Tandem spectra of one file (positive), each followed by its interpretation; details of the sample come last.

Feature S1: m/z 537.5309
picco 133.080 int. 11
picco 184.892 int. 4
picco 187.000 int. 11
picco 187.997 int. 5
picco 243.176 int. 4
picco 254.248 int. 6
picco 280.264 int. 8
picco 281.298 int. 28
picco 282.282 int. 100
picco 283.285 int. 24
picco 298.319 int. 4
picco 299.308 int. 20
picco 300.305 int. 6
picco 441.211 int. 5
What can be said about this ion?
[M+H]+ of C34H68N2O2; a weak lead is N-[2-(hexadecanoylamino)ethyl]hexadecanamide, CCCCCCCCCCCCCCCC(=O)NCCNC(=O)CCCCCCCCCCCCCCC or something close to it. Retention time: 9.9 min.
Peak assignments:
- 299.308 C18H39N2O+
- 282.282 C18H36NO+
- 281.298 C18H37N2+
- 280.264 C18H34NO+
- 254.248 C16H32NO+
Ranked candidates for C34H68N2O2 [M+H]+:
- 0.61 N-[2-(hexadecanoylamino)ethyl]hexadecanamide, CCCCCCCCCCCCCCCC(=O)NCCNC(=O)CCCCCCCCCCCCCCC
- 0.39 none of these

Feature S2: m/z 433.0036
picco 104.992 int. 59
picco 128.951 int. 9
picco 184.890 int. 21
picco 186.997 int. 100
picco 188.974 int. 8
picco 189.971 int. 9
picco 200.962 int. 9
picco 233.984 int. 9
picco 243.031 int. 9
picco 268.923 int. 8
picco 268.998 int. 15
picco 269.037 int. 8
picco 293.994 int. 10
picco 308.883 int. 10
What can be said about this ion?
Likely salt cluster ion: C10H15O10Na6+. A better scan would help confirm this. Retention time: 9.0 min.

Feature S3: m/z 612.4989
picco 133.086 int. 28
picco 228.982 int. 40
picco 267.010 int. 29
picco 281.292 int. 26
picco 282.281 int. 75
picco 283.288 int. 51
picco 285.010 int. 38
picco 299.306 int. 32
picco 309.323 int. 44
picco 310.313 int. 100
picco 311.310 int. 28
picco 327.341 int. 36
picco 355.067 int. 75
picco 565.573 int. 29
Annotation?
Unknown. Retention time: 9.6 min.

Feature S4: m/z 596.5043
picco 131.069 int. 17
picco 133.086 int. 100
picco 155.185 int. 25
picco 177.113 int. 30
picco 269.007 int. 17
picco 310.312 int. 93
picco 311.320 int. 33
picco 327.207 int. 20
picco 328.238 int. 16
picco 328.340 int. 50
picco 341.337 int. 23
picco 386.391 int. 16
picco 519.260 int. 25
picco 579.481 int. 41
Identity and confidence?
Losses from the precursor: NH3 to 579.481. Retention time: 10.2 min.

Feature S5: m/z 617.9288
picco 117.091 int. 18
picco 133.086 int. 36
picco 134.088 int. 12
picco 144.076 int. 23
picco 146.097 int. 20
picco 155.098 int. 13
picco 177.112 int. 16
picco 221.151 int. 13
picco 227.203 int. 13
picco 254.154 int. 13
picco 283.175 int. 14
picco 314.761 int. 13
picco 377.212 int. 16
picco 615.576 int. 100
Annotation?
No confident match or formula. Retention time: 9.9 min.

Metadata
Mass spectrometer: impact
Study design: Marine sea surface water and sea spray aerosol samples were collected over a period of weeks in a mesocosm-type study (CAICE). Surface water was extracted on C18 or carbon (CARB) solid-phase filters and compared with aerosol samples by LC-MS.
Sample: material: sea surface water; method: injection 20 uL; extract: carbon solid-phase filter
Project: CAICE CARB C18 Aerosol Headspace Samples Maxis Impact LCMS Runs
